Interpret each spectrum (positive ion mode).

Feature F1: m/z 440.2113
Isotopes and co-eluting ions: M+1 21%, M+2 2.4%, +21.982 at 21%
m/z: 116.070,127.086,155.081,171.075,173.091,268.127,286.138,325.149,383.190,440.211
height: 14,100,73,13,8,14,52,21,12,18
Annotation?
[M+H]+ of C19H29N5O7; probably NCC(=O)N1CCCC1C(=O)N1CC(O)CC1C(=O)NCC(=O)N1CCCC1C(=O)O or a near isomer. Retention 34 s. Energy setting: 27.
Ranked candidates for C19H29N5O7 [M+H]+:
NCC(=O)N1CCCC1C(=O)N1CC(O)CC1C(=O)NCC(=O)N1CCCC1C(=O)O: 72%
something else: 28%
Assigned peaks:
116.070 C5H10NO2+
127.086 C6H11N2O+
155.081 C7H11N2O2+
171.075 C7H11N2O3+
173.091 C7H13N2O3+
268.127 C12H18N3O4+
286.138 C12H20N3O5+
325.149 C14H21N4O5+
383.190 C17H27N4O6+
440.211 precursor

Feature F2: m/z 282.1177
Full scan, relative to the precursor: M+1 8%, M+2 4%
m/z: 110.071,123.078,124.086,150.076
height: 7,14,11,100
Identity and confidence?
No annotation. Retention 34 s. Energy setting: 27.

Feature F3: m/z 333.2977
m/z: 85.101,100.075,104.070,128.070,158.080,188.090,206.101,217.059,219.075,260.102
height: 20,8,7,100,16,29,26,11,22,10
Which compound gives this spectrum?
Best ion formula, uncertain: C19H41O4+. A better scan would help confirm this. Much of the strong signal is not assigned to this ion. The spectrum may be mixed. Retention 34 s. Energy setting: 27.

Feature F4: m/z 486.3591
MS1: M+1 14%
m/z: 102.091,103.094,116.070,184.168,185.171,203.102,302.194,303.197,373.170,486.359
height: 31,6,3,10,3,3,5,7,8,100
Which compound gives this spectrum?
[M+H]+ of C26H48N2O6; best candidate, uncertain: CC1(C)CC(OC(=O)CCC(=O)OC2CC(C)(C)N(CCO)C(C)(C)C2)CC(C)(C)N1CCO. The selected precursor is its M+1 isotope peak. Retention 34 s. Energy setting: 27.

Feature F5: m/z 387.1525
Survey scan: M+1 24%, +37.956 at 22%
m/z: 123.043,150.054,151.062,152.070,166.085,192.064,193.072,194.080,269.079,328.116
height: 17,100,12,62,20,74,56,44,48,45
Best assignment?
Tentatively N-Acetyldopamine dimer-3, CC(=O)NCCc1ccc2c(c1)OC(NC(C)=O)C(c1ccc(O)c(O)c1)O2 or a related isomer (C20H22N2O6, [M+H]+). Likely class: Benzodioxanes. Retention 36 s. Energy setting: 27.
Ranked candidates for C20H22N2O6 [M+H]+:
N-Acetyldopamine dimer-3, CC(=O)NCCc1ccc2c(c1)OC(NC(C)=O)C(c1ccc(O)c(O)c1)O2: 38%
N-Acetyldopamine dimer-1, CC(=O)NCCc1ccc2c(c1)OC(c1ccc(O)c(O)c1)C(NC(C)=O)O2: 35%
something else: 27%
Assigned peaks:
123.043 C7H7O2+
150.054 C8H8NO2+
152.070 C8H10NO2+
166.085 C9H12NO2+
192.064 C10H10NO3+
194.080 C10H12NO3+
269.079 C16H13O4+
328.116 C18H18NO5+

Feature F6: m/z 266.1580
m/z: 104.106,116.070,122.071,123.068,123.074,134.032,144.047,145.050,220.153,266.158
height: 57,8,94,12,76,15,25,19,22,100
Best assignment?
Best ion formula, uncertain: C11H24NO6+. A better scan would help confirm this. The spectrum may be mixed. Retention 36 s. Energy setting: 27.

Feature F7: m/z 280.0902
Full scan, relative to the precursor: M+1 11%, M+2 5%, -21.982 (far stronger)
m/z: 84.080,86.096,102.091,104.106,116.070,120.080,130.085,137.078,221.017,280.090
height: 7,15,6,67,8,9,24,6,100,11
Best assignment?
[M+Na]+ of C8H20NO6P; probably Glycero-3-phosphocholine, C[N+](C)(C)CCOP(=O)([O-])OCC(O)CO or a near isomer. Retention 36 s. Energy setting: 27.
Ranked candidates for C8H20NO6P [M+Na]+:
Glycero-3-phosphocholine, C[N+](C)(C)CCOP(=O)([O-])OCC(O)CO: 37%
beta-glycerylphosphocholine, C[N+](C)(C)CCOP(=O)([O-])OC(CO)CO: 7%
something else: 56%
Assigned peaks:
84.080 C5H10N+
86.096 C5H12N+
102.091 C5H12NO+
104.106 C5H14NO+
116.070 C5H10NO2+
120.080 C8H10N+
130.085 C6H12NO2+
221.017 C5H11NaO6P+
280.090 precursor

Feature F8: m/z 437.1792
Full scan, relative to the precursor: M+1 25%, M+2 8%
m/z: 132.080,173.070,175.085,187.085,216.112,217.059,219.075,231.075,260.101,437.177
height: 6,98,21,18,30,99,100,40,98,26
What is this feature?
Likely formula C18H30N4O6 ([M+K]+, ion C18H30KN4O6+). This ion alone may not settle the call. Retention 36 s. Energy setting: 27.
Assigned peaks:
132.080 C9H10N+
173.070 C10H9N2O+
175.085 C10H11N2O+
187.085 C11H11N2O+
216.112 C12H14N3O+
217.059 C11H9N2O3+
219.075 C11H11N2O3+
231.075 C12H11N2O3+
437.177 precursor

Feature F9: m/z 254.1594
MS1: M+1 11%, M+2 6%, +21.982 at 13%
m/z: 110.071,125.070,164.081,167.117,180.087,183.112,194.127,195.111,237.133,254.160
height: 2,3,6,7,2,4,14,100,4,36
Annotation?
Tentatively Verpacamide A, NC(N)=NCCCC1NC(=O)C2CCCN2C1=O or a related isomer (C11H19N5O2, [M+H]+). Likely class: Carboxylic acids and derivatives. Retention 36 s. Energy setting: 27.
Ranked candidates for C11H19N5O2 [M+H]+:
Verpacamide A, NC(N)=NCCCC1NC(=O)C2CCCN2C1=O: 59%
something else: 41%
Assigned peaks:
164.081 C8H10N3O+
167.117 C9H15N2O+
194.127 C10H16N3O+
195.111 C10H15N2O2+
254.160 precursor

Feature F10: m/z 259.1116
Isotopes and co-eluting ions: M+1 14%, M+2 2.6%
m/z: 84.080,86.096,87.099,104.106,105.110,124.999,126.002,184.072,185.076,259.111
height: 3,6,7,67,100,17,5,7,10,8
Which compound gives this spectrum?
Best ion formula, uncertain: C8H21NO6P+. The selected precursor is its M+1 isotope peak. Retention 36 s. Energy setting: 27.

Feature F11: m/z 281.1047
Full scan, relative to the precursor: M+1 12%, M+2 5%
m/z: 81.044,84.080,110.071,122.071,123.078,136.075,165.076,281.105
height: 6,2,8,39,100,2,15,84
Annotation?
Best ion formula, uncertain: C12H17N4O2S+. Retention 36 s. Energy setting: 27.
Ranked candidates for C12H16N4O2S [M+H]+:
Cc1ncc(Cn2c(C)c(CCO)sc2=O)c(N)n1: 44%
something else: 56%
Assigned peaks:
81.044 C4H5N2+
110.071 C5H8N3+
122.071 C6H8N3+
165.076 C7H9N4O+
281.105 precursor

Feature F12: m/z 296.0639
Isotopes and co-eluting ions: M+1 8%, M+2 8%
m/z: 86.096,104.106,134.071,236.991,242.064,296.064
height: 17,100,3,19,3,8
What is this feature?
Likely Glycero-3-phosphocholine, C[N+](C)(C)CCOP(=O)([O-])OCC(O)CO (C8H20NO6P, [M+K]+). Retention 37 s. Energy setting: 27.
Ranked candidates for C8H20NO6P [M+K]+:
Glycero-3-phosphocholine, C[N+](C)(C)CCOP(=O)([O-])OCC(O)CO: 87%
something else: 13%
Assigned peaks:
86.096 C5H12N+
104.106 C5H14NO+ choline
236.991 C5H11KO6P+ (*CCOP(=O)([O-])OCC(O)CO)
296.064 precursor

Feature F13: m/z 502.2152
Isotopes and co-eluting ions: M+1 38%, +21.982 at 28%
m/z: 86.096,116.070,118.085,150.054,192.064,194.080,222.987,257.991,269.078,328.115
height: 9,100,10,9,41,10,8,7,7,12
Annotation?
Low-mass fragments fit 118.085 C5H12NO2+, 116.070 C5H10NO2+, 86.096 C5H12N+. Retention 37 s. Energy setting: 27.

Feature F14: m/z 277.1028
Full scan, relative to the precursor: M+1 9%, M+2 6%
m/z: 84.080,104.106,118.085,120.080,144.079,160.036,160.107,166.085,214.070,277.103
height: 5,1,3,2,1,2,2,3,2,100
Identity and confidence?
Formula candidates: C10H17N2O7+ (82% of fragment height); C11H21N2O2S2+ (78% of fragment height). The first would be C10H16N2O7 as [M+H]+. Assuming C10H17N2O7+: main product ions: 214.070 C9H12NO5+, 166.085 C9H12NO2+, 120.080 C8H10N+, 118.085 C5H12NO2+, 104.106 C5H14NO+, 84.080 C5H10N+. Retention 37 s. Energy setting: 27.

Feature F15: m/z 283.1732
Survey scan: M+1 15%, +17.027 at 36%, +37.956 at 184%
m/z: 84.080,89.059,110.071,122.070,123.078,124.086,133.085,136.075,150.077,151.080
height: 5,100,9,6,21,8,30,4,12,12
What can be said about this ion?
Best ion formula, uncertain: C12H27O7+. Possibly formed in the source. Retention 37 s. Energy setting: 27.
Assigned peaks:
89.059 C4H9O2+
133.085 C6H13O3+

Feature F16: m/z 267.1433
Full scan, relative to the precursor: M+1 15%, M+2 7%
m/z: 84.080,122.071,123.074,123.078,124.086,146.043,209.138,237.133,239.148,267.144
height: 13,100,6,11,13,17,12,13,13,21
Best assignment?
Best ion formula, uncertain: C12H19N4O3+. Retention 38 s. Energy setting: 27.
Assigned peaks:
84.080 C5H10N+
122.071 C6H8N3+
124.086 C6H10N3+
209.138 C10H17N4O+
237.133 C11H17N4O2+
239.148 C11H19N4O2+
267.144 precursor

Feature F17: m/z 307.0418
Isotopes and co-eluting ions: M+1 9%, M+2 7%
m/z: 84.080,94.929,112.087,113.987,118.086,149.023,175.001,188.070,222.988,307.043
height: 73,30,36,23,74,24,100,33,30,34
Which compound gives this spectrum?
Low-mass fragments fit 84.080 C5H10N+. Retention 38 s. Energy setting: 27.

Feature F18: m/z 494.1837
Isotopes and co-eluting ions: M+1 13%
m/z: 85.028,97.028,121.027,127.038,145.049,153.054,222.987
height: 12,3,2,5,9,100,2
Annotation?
Likely formula C20H28O13 ([M+NH4]+, ion C20H32NO13+). A better scan would help confirm this. Retention 38 s. Energy setting: 27.
Assigned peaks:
85.028 C4H5O2+
127.038 C6H7O3+
145.049 C6H9O4+
153.054 C8H9O3+

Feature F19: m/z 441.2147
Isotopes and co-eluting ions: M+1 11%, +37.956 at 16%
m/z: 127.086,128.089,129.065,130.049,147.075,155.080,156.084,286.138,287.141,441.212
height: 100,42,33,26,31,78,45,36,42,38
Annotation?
Tentatively NCC(=O)N1CCCC1C(=O)N1CC(O)CC1C(=O)NCC(=O)N1CCCC1C(=O)O or a related isomer (C19H29N5O7, [M+H]+). The selected precursor is its M+1 isotope peak. Retention 38 s. Energy setting: 27.

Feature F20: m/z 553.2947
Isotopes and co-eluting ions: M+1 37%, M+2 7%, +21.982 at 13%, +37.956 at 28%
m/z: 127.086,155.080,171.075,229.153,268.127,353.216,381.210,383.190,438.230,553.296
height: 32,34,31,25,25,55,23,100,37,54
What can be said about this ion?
Formula candidates: C28H45N2O7S+ (92% of fragment height). Retention 38 s. Energy setting: 27.

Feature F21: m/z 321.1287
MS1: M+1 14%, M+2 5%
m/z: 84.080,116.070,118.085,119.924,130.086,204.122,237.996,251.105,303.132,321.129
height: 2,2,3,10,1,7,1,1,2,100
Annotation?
Low-mass fragments fit 118.085 C5H12NO2+, 116.070 C5H10NO2+, 84.080 C5H10N+. Retention 39 s. Energy setting: 27.

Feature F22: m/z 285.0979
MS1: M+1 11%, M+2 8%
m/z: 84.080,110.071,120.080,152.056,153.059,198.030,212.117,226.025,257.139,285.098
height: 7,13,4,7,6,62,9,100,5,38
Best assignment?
Low-mass fragments fit 84.080 C5H10N+. Formula candidates: C14H13N4O3+ (69% of fragment height). Retention 39 s. Energy setting: 27.

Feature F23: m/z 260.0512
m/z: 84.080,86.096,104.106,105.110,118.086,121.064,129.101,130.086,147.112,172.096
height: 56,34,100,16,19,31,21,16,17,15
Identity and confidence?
Low-mass fragments fit 118.086 C5H12NO2+, 104.106 C5H14NO+. Formula candidates: C9H14N3O2S2+ (53% of fragment height). The spectrum may be mixed. Retention 39 s. Energy setting: 27.

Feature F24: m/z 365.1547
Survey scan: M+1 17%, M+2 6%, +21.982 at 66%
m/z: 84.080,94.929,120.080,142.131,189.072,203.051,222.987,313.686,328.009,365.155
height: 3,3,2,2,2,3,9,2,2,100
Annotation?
Low-mass fragments fit 120.080 C8H10N+, 84.080 C5H10N+. Retention 39 s. Energy setting: 27.

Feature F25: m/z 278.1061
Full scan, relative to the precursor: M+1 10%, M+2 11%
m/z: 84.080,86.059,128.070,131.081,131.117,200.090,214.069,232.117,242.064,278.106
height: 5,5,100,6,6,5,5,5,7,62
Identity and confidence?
Formula candidates: C11H20NO5S+ (66% of fragment height). Retention 39 s. Energy setting: 27.

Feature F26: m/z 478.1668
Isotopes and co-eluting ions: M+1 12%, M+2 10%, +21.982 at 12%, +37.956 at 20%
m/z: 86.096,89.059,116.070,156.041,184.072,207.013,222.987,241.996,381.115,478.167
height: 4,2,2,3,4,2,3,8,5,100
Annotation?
Low-mass fragments fit 116.070 C5H10NO2+, 89.059 C4H9O2+, 86.096 C5H12N+. Formula candidates: C18H28N3O12+ (72% of fragment height). Retention 40 s. Energy setting: 27.

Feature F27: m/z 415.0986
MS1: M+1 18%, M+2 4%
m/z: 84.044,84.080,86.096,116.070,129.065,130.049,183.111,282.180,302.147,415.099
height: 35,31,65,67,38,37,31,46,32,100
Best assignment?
Low-mass fragments fit 130.049 C5H8NO3+, 116.070 C5H10NO2+, 86.096 C5H12N+, 84.080 C5H10N+, 84.044 C4H6NO+. Retention 40 s. Energy setting: 27.

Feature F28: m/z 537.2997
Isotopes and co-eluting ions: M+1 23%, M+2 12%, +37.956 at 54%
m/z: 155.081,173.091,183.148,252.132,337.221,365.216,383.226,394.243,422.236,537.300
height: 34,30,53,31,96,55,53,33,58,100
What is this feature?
Tentatively CCC(C)C(NC(=O)C1CCCN1C(=O)CNC(=O)C1CCCN1)C(=O)NCC(=O)N1CCCC1C(=O)O or a related isomer (C25H40N6O7, [M+H]+). Retention 40 s. Energy setting: 27.
Ranked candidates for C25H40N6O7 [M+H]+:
CCC(C)C(NC(=O)C1CCCN1C(=O)CNC(=O)C1CCCN1)C(=O)NCC(=O)N1CCCC1C(=O)O: 29%
CC(C)CC(NC(=O)C1CCCN1C(=O)CNC(=O)C1CCCN1)C(=O)NCC(=O)N1CCCC1C(=O)O (in silico): 7%
something else: 64%
Assigned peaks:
155.081 C7H11N2O2+
173.091 C7H13N2O3+
183.148 C10H19N2O+
252.132 C12H18N3O3+
365.216 C18H29N4O4+
383.226 C18H31N4O5+
394.243 C19H32N5O4+
422.236 C20H32N5O5+
537.300 precursor

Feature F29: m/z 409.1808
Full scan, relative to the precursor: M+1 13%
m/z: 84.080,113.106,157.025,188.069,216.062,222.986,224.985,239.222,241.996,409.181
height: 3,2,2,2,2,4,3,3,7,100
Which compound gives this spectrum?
Low-mass fragments fit 113.106 C6H13N2+, 84.080 C5H10N+. Retention 40 s. Energy setting: 27.

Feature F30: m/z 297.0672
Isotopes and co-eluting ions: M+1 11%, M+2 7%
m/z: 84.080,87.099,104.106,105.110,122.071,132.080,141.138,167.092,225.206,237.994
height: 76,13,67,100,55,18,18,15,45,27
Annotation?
Mass differences fit C3H9N to 237.994. Low-mass fragments fit 132.080 C9H10N+, 84.080 C5H10N+. Retention 40 s. Energy setting: 27.

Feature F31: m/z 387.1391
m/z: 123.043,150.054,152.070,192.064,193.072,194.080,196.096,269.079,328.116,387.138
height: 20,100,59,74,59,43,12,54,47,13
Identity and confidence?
Not annotated. The spectrum may be mixed. Retention 41 s. Energy setting: 27.

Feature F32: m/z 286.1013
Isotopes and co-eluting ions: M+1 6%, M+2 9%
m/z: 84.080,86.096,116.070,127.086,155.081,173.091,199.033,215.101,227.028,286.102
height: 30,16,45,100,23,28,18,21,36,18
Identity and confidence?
Mass differences fit C3H9N to 227.028. Low-mass fragments fit 116.070 C5H10NO2+, 86.096 C5H12N+, 84.080 C5H10N+. Retention 41 s. Energy setting: 27.

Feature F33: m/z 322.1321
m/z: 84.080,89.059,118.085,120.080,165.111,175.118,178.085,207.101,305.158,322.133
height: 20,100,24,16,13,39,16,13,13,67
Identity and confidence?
Best ion formula, uncertain: C13H24NO6S+. This spectrum alone may not be enough to confirm it. Retention 42 s. Energy setting: 27.
Assigned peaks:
84.080 C5H10N+
89.059 C4H9O2+
118.085 C5H12NO2+
120.080 C8H10N+
165.111 C7H17O4+
178.085 C10H12NO2+
207.101 C12H15O3+
322.133 precursor

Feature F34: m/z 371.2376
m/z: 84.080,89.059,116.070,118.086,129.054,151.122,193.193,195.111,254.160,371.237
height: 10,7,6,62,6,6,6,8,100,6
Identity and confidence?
Low-mass fragments fit 118.086 C5H12NO2+, 116.070 C5H10NO2+, 89.059 C4H9O2+, 84.080 C5H10N+. Formula candidates: C19H35N2O3S+ (88% of fragment height). The spectrum may be mixed. Retention 42 s. Energy setting: 27.

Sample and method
Sample origin: Helicoverpa armigera
Instrument: Thermo Fusion Tribrid Orbitrap
Study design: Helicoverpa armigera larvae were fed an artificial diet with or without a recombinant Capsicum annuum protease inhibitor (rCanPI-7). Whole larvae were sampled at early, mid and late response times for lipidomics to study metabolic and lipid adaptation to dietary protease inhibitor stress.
Medium: artificial diet
Treatment: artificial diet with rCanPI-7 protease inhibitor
Material: whole larvae
Time: early response (0.5-6 h)
Method: positive mode
Project: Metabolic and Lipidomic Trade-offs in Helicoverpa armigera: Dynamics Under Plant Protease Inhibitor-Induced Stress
